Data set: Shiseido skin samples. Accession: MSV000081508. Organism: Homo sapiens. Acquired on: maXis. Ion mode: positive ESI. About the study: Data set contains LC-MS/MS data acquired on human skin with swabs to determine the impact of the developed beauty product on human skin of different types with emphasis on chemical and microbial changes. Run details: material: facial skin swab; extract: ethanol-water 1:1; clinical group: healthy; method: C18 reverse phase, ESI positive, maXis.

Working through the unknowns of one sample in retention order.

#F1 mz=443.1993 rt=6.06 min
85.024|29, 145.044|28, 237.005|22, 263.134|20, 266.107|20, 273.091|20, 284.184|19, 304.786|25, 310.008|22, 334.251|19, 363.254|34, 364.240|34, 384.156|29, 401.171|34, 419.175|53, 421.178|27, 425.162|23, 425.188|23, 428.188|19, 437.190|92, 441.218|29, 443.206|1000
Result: Precursor loses H2O to 425.188, C6H12O6 to 263.134.

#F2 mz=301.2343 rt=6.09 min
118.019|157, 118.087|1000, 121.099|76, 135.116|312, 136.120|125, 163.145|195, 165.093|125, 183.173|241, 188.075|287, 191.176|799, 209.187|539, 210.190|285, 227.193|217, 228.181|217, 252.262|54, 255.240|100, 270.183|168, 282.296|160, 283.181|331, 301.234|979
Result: Tentative composition C17H33O4+. This scan alone may not settle the call. Much of the strong signal is not assigned to this ion.

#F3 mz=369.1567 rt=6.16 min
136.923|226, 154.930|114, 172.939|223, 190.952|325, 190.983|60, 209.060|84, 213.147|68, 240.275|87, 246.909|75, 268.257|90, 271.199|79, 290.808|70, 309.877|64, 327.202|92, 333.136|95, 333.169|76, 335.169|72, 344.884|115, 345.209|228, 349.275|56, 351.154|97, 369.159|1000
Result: Precursor loses H2S to 335.169, 2 H2O to 333.136.
